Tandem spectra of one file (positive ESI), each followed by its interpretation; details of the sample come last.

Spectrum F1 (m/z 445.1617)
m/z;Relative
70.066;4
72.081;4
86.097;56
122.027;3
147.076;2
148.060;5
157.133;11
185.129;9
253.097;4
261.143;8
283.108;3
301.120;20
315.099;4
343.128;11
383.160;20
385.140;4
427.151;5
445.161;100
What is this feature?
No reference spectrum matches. Candidate ion formulas, none certain: C23H21N6O4+, score 0.37. By mass alone: 157.133 C8H17N2O+, 148.060 C5H10NO4+, 86.097 C5H12N+, 72.081 C4H10N+, 70.066 C4H8N+. It comes off at 2.4 min.

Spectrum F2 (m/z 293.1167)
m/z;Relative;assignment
70.065;12;C4H8N+
72.081;11;C4H10N+
81.070;12;C6H9+
84.081;11;C5H10N+
85.028;12;C4H5O2+
86.096;11;C5H12N+
95.085;11;C7H11+
99.044;15;C5H7O2+
102.037;24;C4H8NS+
103.039;27;C4H7O3+
126.054;19;C6H8NO2+
131.063;21;C5H11N2S+
132.047;12;C5H10NOS+
149.074;100;C5H13N2OS+
149.095;12;
180.066;32;C9H10NO3+
247.106;21;
275.127;14;
Which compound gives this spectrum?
Best ion formula, uncertain: C11H21N2O5S+. This scan alone may not settle the call. (p = 0.89). It comes off at 2.5 min.

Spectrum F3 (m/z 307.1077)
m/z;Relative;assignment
86.097;2;
148.039;21;C8H6NO2+
148.112;28;
176.034;6;C9H6NO3+
261.066;1;C16H9N2O2+ (loss of C2H6O)
263.082;2;C16H11N2O2+ (loss of C2H4O)
263.117;1;C17H15N2O+ (loss of CO2)
289.097;11;C18H13N2O2+ (loss of H2O)
289.142;1;
289.180;1;
307.108;100;C18H15N2O3+ precursor
Annotation?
The ion is C18H15N2O3+. (p = 0.96). It comes off at 3.0 min.

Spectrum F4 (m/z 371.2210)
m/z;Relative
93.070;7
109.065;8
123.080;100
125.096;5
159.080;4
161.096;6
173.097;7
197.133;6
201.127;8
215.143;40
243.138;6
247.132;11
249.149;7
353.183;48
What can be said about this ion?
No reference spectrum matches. Formula: undetermined. By mass alone: 125.096 C8H13O+, 123.080 C8H11O+, 109.065 C7H9O+, 93.070 C7H9+. It comes off at 3.1 min.

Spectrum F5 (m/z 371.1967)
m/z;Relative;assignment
93.070;7;C7H9+
109.065;7;C7H9O+
123.080;100;C8H11O+
125.096;6;C8H13O+
137.096;4;C9H13O+
161.096;6;C11H13O+
173.096;6;C12H13O+
173.133;4;C13H17+
197.133;4;C15H17+
201.127;8;C14H17O+
215.143;39;C15H19O+
231.138;6;C15H19O2+
243.138;6;C16H19O2+
247.133;12;C15H19O3+
249.148;6;C15H21O3+
353.184;68;
Which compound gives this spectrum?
Likely formula C21H26N2O4 ([M+H]+, ion C21H27N2O4+). (p = 0.76). It comes off at 3.1 min.
Candidates for C21H26N2O4 [M+H]+, with the chance of each: Ciladopa, COc1ccc(C(O)CN2CCN(c3cccccc3=O)CC2)cc1OC 0.12; CC1=CCCC2=CC(CC(C)=CC3OC(=O)C4(CN=NC4)C3CC1)OC2=O 0.04; other 0.84

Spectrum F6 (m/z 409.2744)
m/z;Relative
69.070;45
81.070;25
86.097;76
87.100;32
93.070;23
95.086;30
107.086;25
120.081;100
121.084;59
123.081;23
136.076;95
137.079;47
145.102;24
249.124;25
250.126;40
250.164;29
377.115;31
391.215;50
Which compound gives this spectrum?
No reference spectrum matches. Formula: undetermined. By mass alone: 136.076 C8H10NO+, 123.081 C8H11O+, 120.081 C8H10N+, 107.086 C8H11+, 95.086 C7H11+, 93.070 C7H9+, 86.097 C5H12N+, 81.070 C6H9+, 69.070 C5H9+. It comes off at 3.1 min.

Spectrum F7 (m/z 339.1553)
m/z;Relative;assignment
86.096;9;C5H12N+
162.055;11;C9H8NO2+
180.065;100;C9H10NO3+
190.050;8;C10H8NO3+
277.178;7;
293.135;8;
321.169;5;
Identity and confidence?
Likely formula C16H22N2O6 ([M+H]+, ion C16H23N2O6+). (p = 0.78). It comes off at 3.2 min.

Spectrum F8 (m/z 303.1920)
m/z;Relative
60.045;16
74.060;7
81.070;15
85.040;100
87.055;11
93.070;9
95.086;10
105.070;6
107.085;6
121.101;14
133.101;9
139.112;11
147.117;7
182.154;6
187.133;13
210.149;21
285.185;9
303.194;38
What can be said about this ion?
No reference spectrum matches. Candidate ion formulas, none certain: C14H27N2O5+, score 0.82. Top candidate: [M+H]+ of C14H26N2O5. If C14H27N2O5+: fragments: 210.149 C12H20NO2+, 187.133 C10H19O3+, 182.154 C11H20NO+, 139.112 C9H15O+, 107.085 C8H11+, 105.070 C8H9+, 95.086 C7H11+, 93.070 C7H9+, 87.055 C3H7N2O+, 85.040 C3H5N2O+, 81.070 C6H9+, 74.060 C3H8NO+, 60.045 C2H6NO+. It comes off at 3.3 min.

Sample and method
Source given for the study: environmental samples
Acquired on: Q Exactive
Method: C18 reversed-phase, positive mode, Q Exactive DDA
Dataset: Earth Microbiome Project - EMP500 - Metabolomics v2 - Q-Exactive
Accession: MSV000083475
